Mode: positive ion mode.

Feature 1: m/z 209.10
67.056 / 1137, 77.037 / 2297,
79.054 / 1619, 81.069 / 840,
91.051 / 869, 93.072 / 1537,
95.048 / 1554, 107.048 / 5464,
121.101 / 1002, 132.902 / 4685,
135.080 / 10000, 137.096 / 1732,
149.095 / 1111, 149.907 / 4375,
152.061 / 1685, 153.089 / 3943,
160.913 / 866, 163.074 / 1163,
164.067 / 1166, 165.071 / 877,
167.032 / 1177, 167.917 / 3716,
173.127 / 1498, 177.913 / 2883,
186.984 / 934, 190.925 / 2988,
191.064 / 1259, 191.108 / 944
Reads as inorganic or metal-containing ion. A better scan would help confirm this. (p = 0.78). RT = 755 s

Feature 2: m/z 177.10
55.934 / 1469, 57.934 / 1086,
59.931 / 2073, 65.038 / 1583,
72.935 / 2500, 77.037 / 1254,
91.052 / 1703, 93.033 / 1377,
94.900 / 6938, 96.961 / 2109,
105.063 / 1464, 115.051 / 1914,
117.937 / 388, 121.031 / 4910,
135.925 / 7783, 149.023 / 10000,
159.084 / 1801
Reads as inorganic or metal-containing ion. A better scan would help confirm this. (p = 0.78). RT = 755 s

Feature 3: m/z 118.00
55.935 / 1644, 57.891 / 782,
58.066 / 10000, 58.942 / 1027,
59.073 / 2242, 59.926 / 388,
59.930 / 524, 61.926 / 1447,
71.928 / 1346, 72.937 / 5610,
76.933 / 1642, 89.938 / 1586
Reads as inorganic or metal-containing ion. (p = 0.80). RT = 755 s

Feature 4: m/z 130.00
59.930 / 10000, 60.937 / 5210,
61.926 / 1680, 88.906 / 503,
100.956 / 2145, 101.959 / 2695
Reads as inorganic or metal-containing ion. (p = 0.80). RT = 757 s

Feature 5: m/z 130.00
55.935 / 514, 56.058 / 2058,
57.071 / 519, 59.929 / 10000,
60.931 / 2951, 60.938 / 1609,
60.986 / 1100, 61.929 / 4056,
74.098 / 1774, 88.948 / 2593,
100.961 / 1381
Reads as inorganic or metal-containing ion. (p = 0.80). RT = 755 s

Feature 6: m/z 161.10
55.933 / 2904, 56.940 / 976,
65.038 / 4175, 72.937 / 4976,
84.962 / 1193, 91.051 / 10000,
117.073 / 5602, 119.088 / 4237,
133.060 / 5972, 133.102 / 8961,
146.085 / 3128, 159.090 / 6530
Reads as inorganic or metal-containing ion. A better scan would help confirm this. (p = 0.78) The spectrum may be mixed. RT = 757 s

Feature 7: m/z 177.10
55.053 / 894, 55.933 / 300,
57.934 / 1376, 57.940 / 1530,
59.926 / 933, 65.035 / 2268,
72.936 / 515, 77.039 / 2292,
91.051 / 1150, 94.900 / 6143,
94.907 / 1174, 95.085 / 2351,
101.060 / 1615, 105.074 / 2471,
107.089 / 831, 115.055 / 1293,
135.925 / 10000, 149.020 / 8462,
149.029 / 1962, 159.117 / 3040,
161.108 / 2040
Reads as inorganic or metal-containing ion. A better scan would help confirm this. (p = 0.78). RT = 757 s

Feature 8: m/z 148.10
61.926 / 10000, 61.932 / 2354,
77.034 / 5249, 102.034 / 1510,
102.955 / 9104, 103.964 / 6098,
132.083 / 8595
Reads as inorganic or metal-containing ion. A better scan would help confirm this. (p = 0.78). RT = 756 s

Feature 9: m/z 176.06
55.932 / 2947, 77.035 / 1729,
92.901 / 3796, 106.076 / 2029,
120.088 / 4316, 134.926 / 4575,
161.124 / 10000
Reads as inorganic or metal-containing ion. A better scan would help confirm this. (p = 0.78). RT = 756 s

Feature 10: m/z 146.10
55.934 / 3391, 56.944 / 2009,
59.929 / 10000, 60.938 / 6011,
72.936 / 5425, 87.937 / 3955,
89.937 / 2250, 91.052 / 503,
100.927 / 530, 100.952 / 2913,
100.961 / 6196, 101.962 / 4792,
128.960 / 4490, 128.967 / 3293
Reads as inorganic or metal-containing ion. (p = 0.80). RT = 757 s

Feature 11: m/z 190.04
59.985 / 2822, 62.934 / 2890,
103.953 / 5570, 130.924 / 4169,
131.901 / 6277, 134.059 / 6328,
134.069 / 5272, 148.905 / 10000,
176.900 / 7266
Reads as inorganic or metal-containing ion. A better scan would help confirm this. (p = 0.78). RT = 756 s

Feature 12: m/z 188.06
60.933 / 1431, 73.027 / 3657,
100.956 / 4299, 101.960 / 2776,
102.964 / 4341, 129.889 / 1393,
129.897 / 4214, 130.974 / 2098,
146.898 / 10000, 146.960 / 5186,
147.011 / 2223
Reads as inorganic or metal-containing ion. (p = 0.80). RT = 756 s

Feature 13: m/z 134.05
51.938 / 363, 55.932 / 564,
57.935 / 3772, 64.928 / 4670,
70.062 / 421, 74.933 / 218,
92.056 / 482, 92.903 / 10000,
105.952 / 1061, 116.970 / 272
Reads as inorganic or metal-containing ion. (p = 0.80). RT = 756 s

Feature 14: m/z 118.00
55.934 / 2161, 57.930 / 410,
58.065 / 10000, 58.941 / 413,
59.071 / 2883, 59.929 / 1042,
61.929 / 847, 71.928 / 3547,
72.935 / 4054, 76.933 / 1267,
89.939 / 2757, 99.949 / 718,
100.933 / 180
Reads as inorganic or metal-containing ion. (p = 0.80). RT = 757 s

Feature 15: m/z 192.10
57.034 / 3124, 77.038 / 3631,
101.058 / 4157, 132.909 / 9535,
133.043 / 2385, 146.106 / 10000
Reads as inorganic or metal-containing ion. A better scan would help confirm this. (p = 0.78). RT = 756 s

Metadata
Source: Mus musculus
Instrument: ABI Sciex 5600 TripleTOF
Genotype: wild type
Treatment: PCB126
Material: serum
Sample: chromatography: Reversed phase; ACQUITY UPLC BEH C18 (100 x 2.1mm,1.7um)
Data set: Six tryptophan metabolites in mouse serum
